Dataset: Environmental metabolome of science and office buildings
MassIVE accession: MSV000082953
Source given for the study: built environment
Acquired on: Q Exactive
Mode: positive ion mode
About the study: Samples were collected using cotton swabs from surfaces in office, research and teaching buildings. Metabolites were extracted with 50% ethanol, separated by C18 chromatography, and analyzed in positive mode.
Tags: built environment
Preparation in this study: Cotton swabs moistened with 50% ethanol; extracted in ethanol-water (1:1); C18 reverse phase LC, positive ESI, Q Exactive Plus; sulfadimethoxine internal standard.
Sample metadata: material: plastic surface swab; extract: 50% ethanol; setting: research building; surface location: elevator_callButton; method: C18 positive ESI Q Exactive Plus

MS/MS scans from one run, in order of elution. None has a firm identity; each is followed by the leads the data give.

{"id": "S1", "pepmass": 118.0861, "charge": "1+", "rt_s": 5, "data": [[118.0861, 999, "precursor"], [91.0542, 463], [72.0808, 458, "C4H10N+ (CH2O2 lost)"], [72.0444, 149, "C3H6NO+ (C2H6O lost)"], [59.0606, 92], [74.0600, 92, "C3H8NO+ (C2H4O lost)"], [73.0284, 77, "C3H5O2+ (C2H7N lost)"], [58.0653, 67, "C3H8N+ (C2H4O2 lost)"], [59.0732, 65], [89.0597, 49, "C4H9O2+ (CH3N lost)"], [71.0492, 47, "C4H7O+ (CH5NO lost)"], [76.9330, 42], [56.0498, 40, "C3H6N+ (C2H6O2 lost)"], [75.0440, 39, "C3H7O2+ (C2H5N lost)"], [69.0337, 37, "C4H5O+ (CH7NO lost)"], [57.0339, 37, "C3H5O+ (C2H7NO lost)"], [61.0286, 36, "C2H5O2+ (C3H7N lost)"], [94.9434, 28], [101.0233, 25], [55.0545, 24, "C4H7+ (CH5NO2 lost)"], [75.0552, 22], [99.0441, 20], [60.0445, 20, "C2H6NO+ (C3H6O lost)"], [87.0552, 12], [100.0758, 11], [73.0840, 11]]}
ID: Ion formula C5H12NO2+; adduct and structure open.

{"id": "S2", "pepmass": 209.1535, "charge": "1+", "rt_s": 6, "data": [[209.1532, 999, "precursor"], [191.1428, 563, "C13H19O+ (H2O lost)"], [151.1117, 521, "C10H15O+ (C3H6O lost)"], [177.0546, 499], [149.0961, 316, "C10H13O+ (C3H8O lost)"], [121.1013, 309, "C9H13+ (C4H8O2 lost)"], [107.0855, 305, "C8H11+ (C5H10O2 lost)"], [121.0648, 304, "C8H9O+ (C5H12O lost)"], [149.0596, 282], [55.0182, 278, "C3H3O+ (C10H18O lost)"], [109.1013, 275, "C8H13+ (C5H8O2 lost)"], [123.0803, 268, "C8H11O+ (C5H10O lost)"], [93.0699, 264, "C7H9+ (C6H12O2 lost)"], [191.1065, 263], [95.0854, 261, "C7H11+ (C6H10O2 lost)"], [99.0440, 244, "C5H7O2+ (C8H14 lost)"], [133.1012, 242, "C10H13+ (C3H8O2 lost)"], [191.0702, 224], [71.0492, 220, "C4H7O+ (C9H14O lost)"], [109.0649, 216, "C7H9O+ (C6H12O lost)"], [135.0804, 207, "C9H11O+ (C4H10O lost)"], [135.1166, 205, "C10H15+ (C3H6O2 lost)"], [81.0699, 202, "C6H9+ (C7H12O2 lost)"], [97.0647, 182, "C6H9O+ (C7H12O lost)"], [69.0699, 176, "C5H9+ (C8H12O2 lost)"], [163.1110, 156, "C11H15O+ (C2H6O lost)"], [173.1324, 154, "C13H17+ (2 H2O lost)"], [149.1320, 153, "C11H17+ (C2H4O2 lost)"], [151.0757, 152, "C9H11O2+ (C4H10 lost)"], [83.0492, 140, "C5H7O+ (C8H14O lost)"], [125.0596, 129, "C7H9O2+ (C6H12 lost)"], [69.0335, 128, "C4H5O+ (C9H16O lost)"], [111.0806, 125, "C7H11O+ (C6H10O lost)"], [57.0702, 125, "C4H9+ (C9H12O2 lost)"], [153.0908, 125, "C9H13O2+ (C4H8 lost)"], [163.1479, 125, "C12H19+ (CH2O2 lost)"]]}
ID: C13H21O2+; most likely C13H20O2 as [M+H]+. No structure assigned.
Chance of each structure for C13H20O2 [M+H]+: 8% CC(=O)C=CC12OC1(C)CCCC2(C)C; 4% CC1=CC(=O)CC(C)(C)C1=CCC(C)O; 88% something else

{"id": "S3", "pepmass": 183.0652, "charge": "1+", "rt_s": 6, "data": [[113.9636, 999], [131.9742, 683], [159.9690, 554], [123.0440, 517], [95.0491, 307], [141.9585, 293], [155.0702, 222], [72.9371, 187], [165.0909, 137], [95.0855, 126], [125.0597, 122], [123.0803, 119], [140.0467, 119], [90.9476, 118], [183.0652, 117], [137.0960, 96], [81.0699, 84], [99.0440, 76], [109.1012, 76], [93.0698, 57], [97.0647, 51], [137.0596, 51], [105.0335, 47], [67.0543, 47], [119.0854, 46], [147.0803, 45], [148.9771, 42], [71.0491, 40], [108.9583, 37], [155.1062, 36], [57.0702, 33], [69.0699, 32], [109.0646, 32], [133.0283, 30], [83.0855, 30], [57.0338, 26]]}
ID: C9H11O4+; most likely C9H10O4 as [M+H]+. No structure assigned. Much of the strong signal is not assigned to this ion.

{"id": "S4", "pepmass": 241.1434, "charge": "1+", "rt_s": 9, "data": [[181.0495, 999], [69.0699, 948, "C5H9+ (C8H12O4 lost)"], [83.0854, 877, "C6H11+ (C7H10O4 lost)"], [57.0701, 773, "C4H9+ (C9H12O4 lost)"], [99.0440, 769, "C5H7O2+ (C8H14O2 lost)"], [95.0854, 729, "C7H11+ (C6H10O4 lost)"], [71.0855, 679, "C5H11+ (C8H10O4 lost)"], [97.1012, 611, "C7H13+ (C6H8O4 lost)"], [81.0699, 593, "C6H9+ (C7H12O4 lost)"], [121.1011, 483, "C9H13+ (C4H8O4 lost)"], [223.1330, 468, "C13H19O3+ (H2O lost)"], [109.1010, 452, "C8H13+ (C5H8O4 lost)"], [107.0856, 451, "C8H11+ (C5H10O4 lost)"], [125.0964, 441, "C8H13O+ (C5H8O3 lost)"], [55.0546, 427, "C4H7+ (C9H14O4 lost)"], [111.1165, 398, "C8H15+ (C5H6O4 lost)"], [71.0493, 387, "C4H7O+ (C9H14O3 lost)"], [93.0699, 372, "C7H9+ (C6H12O4 lost)"], [99.0804, 365, "C6H11O+ (C7H10O3 lost)"], [205.1223, 364, "C13H17O2+ (2 H2O lost)"], [163.0752, 358, "C10H11O2+ (C3H10O2 lost)"], [95.0489, 352, "C6H7O+ (C7H14O3 lost)"], [135.0805, 337, "C9H11O+ (C4H10O3 lost)"], [109.0648, 335, "C7H9O+ (C6H12O3 lost)"], [181.0856, 330, "C10H13O3+ (C3H8O lost)"], [97.0648, 314, "C6H9O+ (C7H12O3 lost)"], [123.0801, 299, "C8H11O+ (C5H10O3 lost)"], [67.0543, 296, "C5H7+ (C8H14O4 lost)"], [167.0703, 292, "C9H11O3+ (C4H10O lost)"], [135.1167, 289, "C10H15+ (C3H6O4 lost)"], [163.1117, 271, "C11H15O+ (C2H6O3 lost)"], [153.0909, 254, "C9H13O2+ (C4H8O2 lost)"], [85.1011, 249, "C6H13+ (C7H8O4 lost)"], [85.0648, 222, "C5H9O+ (C8H12O3 lost)"], [139.0750, 215, "C8H11O2+ (C5H10O2 lost)"], [111.0441, 214, "C6H7O2+ (C7H14O2 lost)"]]}
ID: Ion formula C13H21O4+; adduct and structure open.

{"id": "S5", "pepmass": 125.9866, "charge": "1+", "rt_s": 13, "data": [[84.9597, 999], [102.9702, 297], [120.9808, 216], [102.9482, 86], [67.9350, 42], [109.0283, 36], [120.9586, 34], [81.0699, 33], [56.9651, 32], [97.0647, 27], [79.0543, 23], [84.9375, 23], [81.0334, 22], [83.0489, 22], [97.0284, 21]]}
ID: Likely calcium adduct ion: CaC3H4NO2+.

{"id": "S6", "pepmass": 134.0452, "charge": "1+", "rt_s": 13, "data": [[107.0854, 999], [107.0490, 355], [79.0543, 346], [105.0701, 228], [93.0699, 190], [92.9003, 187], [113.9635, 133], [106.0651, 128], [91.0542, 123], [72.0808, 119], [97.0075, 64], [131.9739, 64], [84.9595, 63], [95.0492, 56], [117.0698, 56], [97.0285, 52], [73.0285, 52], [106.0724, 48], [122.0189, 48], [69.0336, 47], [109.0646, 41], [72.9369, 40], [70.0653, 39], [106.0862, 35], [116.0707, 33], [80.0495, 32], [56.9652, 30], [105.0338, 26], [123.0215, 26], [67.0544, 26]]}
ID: Best ion formula, uncertain: C4H8NO4+. A better scan would help confirm this. Much of the strong signal is not assigned to this ion.

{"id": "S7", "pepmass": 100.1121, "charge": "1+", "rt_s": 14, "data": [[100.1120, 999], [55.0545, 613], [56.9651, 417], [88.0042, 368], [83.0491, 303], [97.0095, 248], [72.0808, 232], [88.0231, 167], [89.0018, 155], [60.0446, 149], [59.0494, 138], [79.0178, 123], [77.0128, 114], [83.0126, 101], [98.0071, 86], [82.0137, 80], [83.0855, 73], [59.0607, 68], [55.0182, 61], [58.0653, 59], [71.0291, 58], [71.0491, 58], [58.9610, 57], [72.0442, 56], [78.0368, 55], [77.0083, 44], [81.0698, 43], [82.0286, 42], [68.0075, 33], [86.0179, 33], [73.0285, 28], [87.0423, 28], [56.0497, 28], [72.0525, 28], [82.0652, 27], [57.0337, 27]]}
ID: C6H14N+; most likely C6H13N as [M+H]+. No structure assigned.

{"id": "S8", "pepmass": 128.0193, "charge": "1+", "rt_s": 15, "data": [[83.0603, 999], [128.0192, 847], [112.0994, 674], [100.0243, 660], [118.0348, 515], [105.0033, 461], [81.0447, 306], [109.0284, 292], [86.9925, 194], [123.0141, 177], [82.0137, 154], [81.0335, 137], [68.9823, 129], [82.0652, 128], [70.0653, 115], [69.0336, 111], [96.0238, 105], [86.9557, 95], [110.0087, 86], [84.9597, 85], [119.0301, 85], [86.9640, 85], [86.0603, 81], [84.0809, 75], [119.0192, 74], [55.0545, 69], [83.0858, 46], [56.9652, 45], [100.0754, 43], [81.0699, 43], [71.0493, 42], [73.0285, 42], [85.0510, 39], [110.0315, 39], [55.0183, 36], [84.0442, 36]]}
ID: Mass differences fit CO to 100.0243, CH2O2 to 82.0137.

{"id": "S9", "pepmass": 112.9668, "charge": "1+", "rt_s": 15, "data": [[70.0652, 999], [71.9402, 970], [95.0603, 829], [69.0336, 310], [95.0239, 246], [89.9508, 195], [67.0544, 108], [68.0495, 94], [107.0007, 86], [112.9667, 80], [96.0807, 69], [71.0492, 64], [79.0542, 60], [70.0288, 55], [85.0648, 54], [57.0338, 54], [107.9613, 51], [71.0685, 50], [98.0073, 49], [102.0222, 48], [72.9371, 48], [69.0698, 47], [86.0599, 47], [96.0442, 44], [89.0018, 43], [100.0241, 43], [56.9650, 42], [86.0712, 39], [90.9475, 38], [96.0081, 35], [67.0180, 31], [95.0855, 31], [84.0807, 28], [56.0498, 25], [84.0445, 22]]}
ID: No confident match or formula.

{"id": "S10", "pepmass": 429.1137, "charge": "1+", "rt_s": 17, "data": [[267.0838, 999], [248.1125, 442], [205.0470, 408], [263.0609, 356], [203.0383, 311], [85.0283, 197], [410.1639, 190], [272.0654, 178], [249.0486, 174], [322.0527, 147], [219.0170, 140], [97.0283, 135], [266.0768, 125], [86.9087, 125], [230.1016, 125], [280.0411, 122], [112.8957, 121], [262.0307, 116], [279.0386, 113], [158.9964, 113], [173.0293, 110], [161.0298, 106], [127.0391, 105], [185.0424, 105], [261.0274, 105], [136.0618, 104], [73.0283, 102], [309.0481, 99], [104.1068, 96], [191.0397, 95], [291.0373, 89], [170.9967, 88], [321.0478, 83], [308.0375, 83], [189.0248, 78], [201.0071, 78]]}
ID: Small ions: 136.0618 C5H6N5+, 127.0391 C6H7O3+, 104.1068 C5H14NO+, 97.0283 C5H5O2+, 85.0283 C4H5O2+, 73.0283 C3H5O2+.

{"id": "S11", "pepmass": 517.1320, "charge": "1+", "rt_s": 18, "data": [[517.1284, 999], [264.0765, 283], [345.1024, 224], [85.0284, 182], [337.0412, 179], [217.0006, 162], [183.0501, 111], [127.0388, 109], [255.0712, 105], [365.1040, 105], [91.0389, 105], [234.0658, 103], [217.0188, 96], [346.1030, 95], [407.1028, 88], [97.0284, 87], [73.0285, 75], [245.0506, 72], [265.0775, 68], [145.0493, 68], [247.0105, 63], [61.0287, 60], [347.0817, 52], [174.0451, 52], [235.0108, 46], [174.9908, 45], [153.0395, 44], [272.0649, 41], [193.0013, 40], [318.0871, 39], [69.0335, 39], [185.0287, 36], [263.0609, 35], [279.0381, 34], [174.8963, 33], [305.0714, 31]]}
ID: Small ions: 145.0493 C6H9O4+, 127.0388 C6H7O3+, 97.0284 C5H5O2+, 91.0389 C3H7O3+, 85.0284 C4H5O2+, 73.0285 C3H5O2+, 69.0335 C4H5O+, 61.0287 C2H5O2+.

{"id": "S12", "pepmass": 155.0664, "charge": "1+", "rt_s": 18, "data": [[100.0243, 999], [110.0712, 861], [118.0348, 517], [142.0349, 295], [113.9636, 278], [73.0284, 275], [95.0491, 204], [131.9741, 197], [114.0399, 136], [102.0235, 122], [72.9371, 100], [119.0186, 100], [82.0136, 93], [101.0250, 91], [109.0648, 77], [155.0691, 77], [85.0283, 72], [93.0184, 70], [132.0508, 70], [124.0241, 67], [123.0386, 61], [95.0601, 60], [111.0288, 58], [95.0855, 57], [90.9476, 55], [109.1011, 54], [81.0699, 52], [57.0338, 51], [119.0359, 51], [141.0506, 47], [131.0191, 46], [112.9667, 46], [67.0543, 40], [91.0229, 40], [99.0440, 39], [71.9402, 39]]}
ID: Small ions: 73.0284 C3H5O2+, 57.0338 C3H5O+.

{"id": "S13", "pepmass": 123.0552, "charge": "1+", "rt_s": 20, "data": [[123.0552, 999, "precursor"], [80.0494, 65, "C5H6N+ (HNCO lost)"], [95.0491, 45], [96.0443, 44, "C5H6NO+ (HCN lost)"], [95.0855, 16], [81.0698, 15], [100.0242, 14], [67.0543, 13, "C5H7+ (CN2O lost)"], [79.0541, 9], [106.0287, 7, "C6H4NO+ (NH3 lost)"], [118.0347, 7]]}
ID: [M+H]+ of C6H6N2O, probably Nicotinamide, NC(=O)c1cccnc1.
Chance of each structure for C6H6N2O [M+H]+: 83% Nicotinamide, NC(=O)c1cccnc1; 17% something else

{"id": "S14", "pepmass": 176.1030, "charge": "1+", "rt_s": 23, "data": [[159.0763, 999, "C6H11N2O3+ (NH3 lost)"], [113.0711, 405, "C5H9N2O+ (CH5NO2 lost)"], [97.0648, 355], [70.0652, 342, "C4H8N+ (C2H6N2O3 lost)"], [130.0863, 333], [141.0909, 320], [84.9597, 204], [125.0025, 189], [116.0707, 187, "C5H10NO2+ (CH4N2O lost)"], [87.0440, 179, "C4H7O2+ (C2H7N3O lost)"], [84.0443, 167, "C4H6NO+ (C2H8N2O2 lost)"], [112.0393, 162, "C5H6NO2+ (CH8N2O lost)"], [130.0498, 158, "C5H8NO3+ (CH6N2 lost)"], [115.0868, 141, "C5H11N2O+ (CH3NO2 lost)"], [101.0233, 116, "C4H5O3+ (C2H9N3 lost)"], [113.0598, 106], [158.0449, 106], [114.0550, 103, "C5H8NO2+ (CH6N2O lost)"], [115.0755, 101], [176.1041, 94, "precursor"], [153.0137, 91], [72.0807, 88, "C4H10N+ (C2H4N2O3 lost)"], [76.0393, 88, "C2H6NO2+ (C4H8N2O lost)"], [86.0600, 77, "C4H8NO+ (C2H6N2O2 lost)"], [149.0597, 71], [69.0335, 70, "C4H5O+ (C2H9N3O2 lost)"], [139.0754, 70], [118.0861, 67, "C5H12NO2+ (CH2N2O lost)"], [141.0546, 65], [146.9613, 64], [128.9508, 62], [171.0242, 59], [84.0808, 56, "C5H10N+ (CH4N2O3 lost)"], [143.9969, 54], [95.0855, 54], [112.0758, 54]]}
ID: [M+H]+ of C6H13N3O3; a weak lead is Citrulline, NC(=O)NCCCC(N)C(=O)O or something close to it.
Chance of each structure for C6H13N3O3 [M+H]+: 25% Citrulline, NC(=O)NCCCC(N)C(=O)O; 75% something else

{"id": "S15", "pepmass": 166.0862, "charge": "1+", "rt_s": 24, "data": [[120.0807, 999, "C8H10N+ phenylalanine immonium"], [166.0859, 563, "precursor"], [84.9597, 321], [105.0334, 129, "C7H5O+ (C2H7NO lost)"], [109.0284, 102, "C6H5O2+ (C3H7N lost)"], [102.9702, 99], [123.0440, 91, "C7H7O2+ (C2H5N lost)"], [100.0231, 85], [107.0855, 65, "C8H11+ (CHNO2 lost)"], [120.9807, 63], [109.0648, 61, "C7H9O+ (C2H3NO lost)"], [149.0598, 61, "C9H9O2+ (NH3 lost)"], [103.0390, 58], [121.0839, 58], [148.0753, 55, "C9H10NO+ (H2O lost)"], [121.0648, 49, "C8H9O+ (CH3NO lost)"], [93.0698, 48, "C7H9+ (*Cc1ccccc1)"], [87.0440, 48, "C4H7O2+ (C5H5N lost)"], [85.0648, 46, "C5H9O+ (C4H3NO lost)"], [143.9961, 45], [107.0491, 44, "C7H7O+ (C2H5NO lost)"], [143.0019, 38], [125.0596, 38], [123.0803, 37], [121.1010, 36], [149.0960, 35], [131.0492, 34], [95.0491, 33], [79.0542, 32], [121.9660, 29], [81.0699, 29], [125.0961, 27], [95.0855, 25], [119.0491, 25], [84.0445, 22], [119.0855, 21]]}
ID: [M+H]+ of C9H11NO2, probably Phenylalanine, NC(Cc1ccccc1)C(=O)O. Likely class: Carboxylic acids and derivatives.
Chance of each structure for C9H11NO2 [M+H]+: 89% Phenylalanine, NC(Cc1ccccc1)C(=O)O; 11% something else

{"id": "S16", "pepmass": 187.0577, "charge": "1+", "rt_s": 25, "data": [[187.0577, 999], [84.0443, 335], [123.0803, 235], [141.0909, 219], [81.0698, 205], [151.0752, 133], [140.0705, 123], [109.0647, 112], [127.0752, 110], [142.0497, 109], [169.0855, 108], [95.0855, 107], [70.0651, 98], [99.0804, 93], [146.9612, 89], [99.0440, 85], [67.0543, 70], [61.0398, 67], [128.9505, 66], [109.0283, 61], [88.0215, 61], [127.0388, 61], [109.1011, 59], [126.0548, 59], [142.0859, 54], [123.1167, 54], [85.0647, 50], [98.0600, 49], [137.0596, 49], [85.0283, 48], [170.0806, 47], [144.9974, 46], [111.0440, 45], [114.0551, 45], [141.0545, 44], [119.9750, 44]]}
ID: Small ions: 142.0497 C6H8NO3+, 114.0551 C5H8NO2+, 85.0647 C5H9O+, 84.0443 C4H6NO+. Possible markers: 84.0443 (glutamate or glutamine fragment).
